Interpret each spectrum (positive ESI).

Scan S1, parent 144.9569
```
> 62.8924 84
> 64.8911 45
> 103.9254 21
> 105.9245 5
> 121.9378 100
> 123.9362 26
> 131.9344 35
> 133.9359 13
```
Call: Likely inorganic or metal-containing ion. It comes off at 555 s.

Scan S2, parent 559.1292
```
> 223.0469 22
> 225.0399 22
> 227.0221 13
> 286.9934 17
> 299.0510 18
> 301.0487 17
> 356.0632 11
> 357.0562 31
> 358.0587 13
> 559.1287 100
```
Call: Ion formula probably C26H25ClN6NaO3S+. This scan alone may not settle the call. It comes off at 372 s.
Chance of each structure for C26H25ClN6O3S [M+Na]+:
N#CCCN(C1CCCC1)S(=O)(=O)c1ccc(Nc2ncc3c(n2)-c2ccc(Cl)cc2NC(=O)C3)cc1, p=8%
[C-]#[N+]CCN(C1CCCC1)S(=O)(=O)c1ccc(Nc2ncc3c(n2)-c2ccc(Cl)cc2NC(=O)C3)cc1, p=3%
not listed, p=89%

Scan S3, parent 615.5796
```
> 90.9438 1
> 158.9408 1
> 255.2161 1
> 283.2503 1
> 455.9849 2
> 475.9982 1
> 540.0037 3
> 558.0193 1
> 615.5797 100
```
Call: Ion formula probably C38H76N2NaO2+. This scan alone may not settle the call. It comes off at 536 s.

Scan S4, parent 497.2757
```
> 132.0757 12
> 145.0750 4
> 150.0871 10
> 212.0392 11
> 230.0515 11
> 311.2826 8
> 385.1435 3
> 441.2110 32 [C22H26N8NaO+ (loss of C4H8)]
> 442.2164 10
> 497.2755 100 [C26H34N8NaO+ precursor]
```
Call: Ion formula probably C26H34N8NaO+. This scan alone may not settle the call. It comes off at 342 s.

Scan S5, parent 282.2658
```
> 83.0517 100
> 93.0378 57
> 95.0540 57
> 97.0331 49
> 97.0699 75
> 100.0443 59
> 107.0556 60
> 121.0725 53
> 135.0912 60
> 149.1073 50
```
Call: No confident match or formula. It comes off at 361 s.

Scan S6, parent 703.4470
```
> 439.1975 15
> 495.2654 100 [C30H40O4P+]
> 496.2696 13
> 551.3276 82
> 552.3342 10 [C32H50NaO4P+•]
> 607.3908 73
> 608.3934 5
> 663.4528 56
> 664.4556 4
> 701.4070 14
```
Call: Ion formula probably C42H65NaO5P+. It comes off at 509 s.

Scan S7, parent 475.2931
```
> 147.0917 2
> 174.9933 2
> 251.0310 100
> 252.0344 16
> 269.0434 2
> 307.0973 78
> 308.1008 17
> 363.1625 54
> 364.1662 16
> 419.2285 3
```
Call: Ion formula probably C26H35N8O+. This ion alone may not settle the call. Much of the strong signal is not assigned to this ion. It comes off at 340 s.

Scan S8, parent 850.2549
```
> 223.0453 23 [C7H11O8+]
> 284.9965 18 [C6H7NO12+•]
> 299.0495 41
> 355.0602 100
> 356.0619 34
> 357.0583 20
> 359.0199 37
> 371.0922 26 [C23H15O5+]
> 372.0944 11
> 429.0830 23 [C21H17O10+]
```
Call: Ion formula probably C42H44NO18+. This ion alone may not settle the call. It comes off at 455 s.

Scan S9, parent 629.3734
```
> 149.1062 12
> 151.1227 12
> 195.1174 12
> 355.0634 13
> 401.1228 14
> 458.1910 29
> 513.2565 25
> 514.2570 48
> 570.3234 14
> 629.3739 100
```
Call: Small ions: 151.1227 C9H15N2+. It comes off at 466 s.

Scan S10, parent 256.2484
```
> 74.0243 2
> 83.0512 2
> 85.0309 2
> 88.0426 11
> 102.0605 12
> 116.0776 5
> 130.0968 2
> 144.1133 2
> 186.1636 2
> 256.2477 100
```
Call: Unassigned. It comes off at 352 s.

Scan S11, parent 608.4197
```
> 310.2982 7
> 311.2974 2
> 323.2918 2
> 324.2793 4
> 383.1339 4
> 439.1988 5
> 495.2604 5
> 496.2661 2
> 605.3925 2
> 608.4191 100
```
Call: Ion formula probably C31H64NO6P2+. This scan alone may not settle the call. It comes off at 470 s.

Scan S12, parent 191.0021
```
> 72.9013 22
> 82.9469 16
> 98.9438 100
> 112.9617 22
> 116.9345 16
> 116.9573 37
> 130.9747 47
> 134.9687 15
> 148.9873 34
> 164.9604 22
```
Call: Likely inorganic or metal-containing ion. It comes off at 571 s.

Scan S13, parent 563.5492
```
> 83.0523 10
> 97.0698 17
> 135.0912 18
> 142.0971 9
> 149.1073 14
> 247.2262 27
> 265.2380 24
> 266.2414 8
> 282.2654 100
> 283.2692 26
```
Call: Small ions: 149.1073 C9H13N2+, 142.0971 C6H12N3O+, 135.0912 C8H11N2+. It comes off at 358 s.

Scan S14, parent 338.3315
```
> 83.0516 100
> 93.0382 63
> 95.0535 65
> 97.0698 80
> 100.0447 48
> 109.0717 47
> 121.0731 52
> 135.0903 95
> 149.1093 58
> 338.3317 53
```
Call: Unassigned. It comes off at 404 s.

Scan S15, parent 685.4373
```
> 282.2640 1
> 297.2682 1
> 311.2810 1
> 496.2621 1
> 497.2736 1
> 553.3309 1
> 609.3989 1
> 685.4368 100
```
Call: Ion formula probably C42H63NaO4P+. This ion alone may not settle the call. It comes off at 438 s.

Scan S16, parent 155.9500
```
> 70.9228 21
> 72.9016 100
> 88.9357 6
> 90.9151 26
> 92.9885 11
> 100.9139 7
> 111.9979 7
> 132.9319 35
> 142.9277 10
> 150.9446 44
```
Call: Likely inorganic or metal-containing ion. It comes off at 569 s.

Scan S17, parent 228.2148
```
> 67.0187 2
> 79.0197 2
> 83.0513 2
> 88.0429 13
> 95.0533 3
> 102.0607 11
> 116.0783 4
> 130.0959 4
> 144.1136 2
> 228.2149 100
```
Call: Not annotated. It comes off at 322 s.

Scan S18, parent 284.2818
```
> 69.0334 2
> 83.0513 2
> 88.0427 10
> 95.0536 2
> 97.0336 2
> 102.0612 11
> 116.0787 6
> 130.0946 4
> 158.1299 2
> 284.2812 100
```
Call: Small ions: 69.0334 C4H5O+. It comes off at 380 s.

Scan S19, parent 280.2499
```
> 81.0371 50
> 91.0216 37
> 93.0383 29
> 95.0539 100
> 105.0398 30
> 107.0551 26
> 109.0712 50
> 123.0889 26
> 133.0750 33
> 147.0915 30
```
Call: Unassigned. It comes off at 338 s.

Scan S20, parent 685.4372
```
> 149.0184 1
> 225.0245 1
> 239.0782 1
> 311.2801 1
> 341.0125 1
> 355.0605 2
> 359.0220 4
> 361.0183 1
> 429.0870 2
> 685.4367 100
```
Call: Ion formula probably C42H63NaO4P+. This ion alone may not settle the call. It comes off at 530 s.

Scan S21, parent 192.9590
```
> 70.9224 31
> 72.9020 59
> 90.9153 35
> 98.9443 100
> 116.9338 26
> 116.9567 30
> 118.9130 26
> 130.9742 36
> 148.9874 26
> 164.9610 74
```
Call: Likely inorganic or metal-containing ion. It comes off at 570 s.

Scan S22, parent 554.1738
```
> 223.0451 90
> 224.0464 22
> 225.0257 72 [C10H10ClN2S+]
> 281.0363 28
> 284.9966 67
> 299.0479 93
> 300.0492 22
> 355.0601 100
> 356.0608 43
> 357.0576 20
```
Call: Ion formula probably C26H29ClN7O3S+. This ion alone may not settle the call. It comes off at 373 s.

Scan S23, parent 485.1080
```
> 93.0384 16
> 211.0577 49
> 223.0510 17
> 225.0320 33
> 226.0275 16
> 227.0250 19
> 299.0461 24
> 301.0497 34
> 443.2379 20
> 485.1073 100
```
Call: Likely siloxane background ion. This scan alone may not settle the call. It comes off at 348 s.

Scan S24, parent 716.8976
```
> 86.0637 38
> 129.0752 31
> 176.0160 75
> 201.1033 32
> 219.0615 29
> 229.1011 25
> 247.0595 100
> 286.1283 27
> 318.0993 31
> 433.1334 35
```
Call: Unknown. It comes off at 293 s.

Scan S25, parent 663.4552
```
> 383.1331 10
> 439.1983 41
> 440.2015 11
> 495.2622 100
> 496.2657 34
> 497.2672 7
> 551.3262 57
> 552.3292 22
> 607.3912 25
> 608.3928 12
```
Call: The ion is C42H64O4P+. This scan alone may not settle the call. It comes off at 500 s.

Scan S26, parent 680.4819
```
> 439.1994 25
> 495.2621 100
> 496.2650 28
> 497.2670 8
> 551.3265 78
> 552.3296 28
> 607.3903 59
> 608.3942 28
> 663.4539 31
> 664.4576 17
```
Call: Ion formula probably C42H67NO4P+. It comes off at 502 s.

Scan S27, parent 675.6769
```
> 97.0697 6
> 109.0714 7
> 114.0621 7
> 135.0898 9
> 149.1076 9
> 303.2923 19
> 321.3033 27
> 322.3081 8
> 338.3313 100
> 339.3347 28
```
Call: Small ions: 149.1076 C9H13N2+. It comes off at 407 s.

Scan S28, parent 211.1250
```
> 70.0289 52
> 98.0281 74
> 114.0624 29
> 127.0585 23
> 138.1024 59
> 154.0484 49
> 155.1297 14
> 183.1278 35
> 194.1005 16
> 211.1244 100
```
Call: Not annotated. It comes off at 279 s.

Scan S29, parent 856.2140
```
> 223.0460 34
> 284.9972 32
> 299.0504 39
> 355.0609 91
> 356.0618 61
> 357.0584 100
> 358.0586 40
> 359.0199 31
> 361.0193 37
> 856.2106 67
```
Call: Ion formula probably C42H40NaO18+. The selected precursor is its M+1 isotope peak. It comes off at 459 s.

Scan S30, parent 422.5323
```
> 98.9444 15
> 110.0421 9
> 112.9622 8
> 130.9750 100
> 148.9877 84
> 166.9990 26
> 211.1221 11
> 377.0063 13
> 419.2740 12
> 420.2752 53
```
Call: Likely inorganic or metal-containing ion. It comes off at 284 s.

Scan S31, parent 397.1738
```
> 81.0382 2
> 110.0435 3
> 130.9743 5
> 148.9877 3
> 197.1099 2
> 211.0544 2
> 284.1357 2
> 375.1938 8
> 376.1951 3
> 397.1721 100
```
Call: Ion formula probably C20H26N2NaO5+. This scan alone may not settle the call. It comes off at 275 s.

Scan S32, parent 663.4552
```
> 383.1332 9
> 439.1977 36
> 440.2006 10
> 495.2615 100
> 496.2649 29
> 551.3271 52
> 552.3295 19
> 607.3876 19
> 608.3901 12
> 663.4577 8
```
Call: The ion is C42H64O4P+. This scan alone may not settle the call. It comes off at 439 s.

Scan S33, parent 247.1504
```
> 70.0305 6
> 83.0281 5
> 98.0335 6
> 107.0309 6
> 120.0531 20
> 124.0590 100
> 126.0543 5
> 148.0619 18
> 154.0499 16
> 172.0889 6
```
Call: Unassigned. It comes off at 366 s.

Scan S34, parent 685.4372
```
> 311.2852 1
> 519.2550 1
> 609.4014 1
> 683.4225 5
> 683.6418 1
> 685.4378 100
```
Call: The ion is C42H63NaO4P+. This ion alone may not settle the call. It comes off at 493 s.

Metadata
Species named by the depositors: Skin microbe isolates
Acquired on: impact HD
Material: culture extract of skin isolate
Setting: human skin isolate
Extract: SPE HLB, 100% MeOH elution
Medium: TSB
Dataset: Human Skin Microbiome Isolates
Keywords: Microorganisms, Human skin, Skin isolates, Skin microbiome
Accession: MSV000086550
